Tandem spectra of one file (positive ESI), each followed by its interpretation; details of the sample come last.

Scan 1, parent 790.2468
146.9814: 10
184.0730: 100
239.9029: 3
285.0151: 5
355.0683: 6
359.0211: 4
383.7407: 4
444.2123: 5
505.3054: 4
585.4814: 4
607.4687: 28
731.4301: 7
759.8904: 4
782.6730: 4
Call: Reads as siloxane background ion. A better scan would help confirm this. Estimated probability 0.93. Retention time: 1021 s.

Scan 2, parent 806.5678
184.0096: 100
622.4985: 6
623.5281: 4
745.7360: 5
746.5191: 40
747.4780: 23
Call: Tentative composition C46H81NO8P+. A better scan would help confirm this. Retention time: 1041 s.

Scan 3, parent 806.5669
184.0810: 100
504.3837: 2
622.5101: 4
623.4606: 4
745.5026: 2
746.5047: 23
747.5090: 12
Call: Tentative composition C46H81NO8P+. Retention time: 1063 s.

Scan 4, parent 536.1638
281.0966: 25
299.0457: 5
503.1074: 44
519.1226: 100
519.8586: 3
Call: Reads as siloxane background ion. A better scan would help confirm this. Estimated probability 0.93. Retention time: 1108 s.

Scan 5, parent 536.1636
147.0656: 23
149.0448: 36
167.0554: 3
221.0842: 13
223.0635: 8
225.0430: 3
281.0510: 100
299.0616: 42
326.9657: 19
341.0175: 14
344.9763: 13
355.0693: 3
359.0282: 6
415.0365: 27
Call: Small ions: 149.0448 C5H9O5+, 147.0656 C6H11O4+. Retention time: 1117 s.

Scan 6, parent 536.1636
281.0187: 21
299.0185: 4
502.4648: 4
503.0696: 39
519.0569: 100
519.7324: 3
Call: Reads as siloxane background ion. A better scan would help confirm this. Estimated probability 0.93. Retention time: 1117 s.

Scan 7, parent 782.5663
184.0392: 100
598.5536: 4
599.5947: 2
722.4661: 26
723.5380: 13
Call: Likely the lipid PC 36:4 (C44H80NO8P, [M+H]+). Estimated probability 0.80. Retention time: 1121 s.
Fragment ions: 184.0392 C11H6NO2+

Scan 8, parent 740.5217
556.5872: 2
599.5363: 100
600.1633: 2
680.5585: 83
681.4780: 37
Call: The ion is C41H75NO8P+. A better scan would help confirm this. Retention time: 1148 s.

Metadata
Source: Homo sapiens
Material: plasma
Extract: modified Folch chloroform/methanol
Method: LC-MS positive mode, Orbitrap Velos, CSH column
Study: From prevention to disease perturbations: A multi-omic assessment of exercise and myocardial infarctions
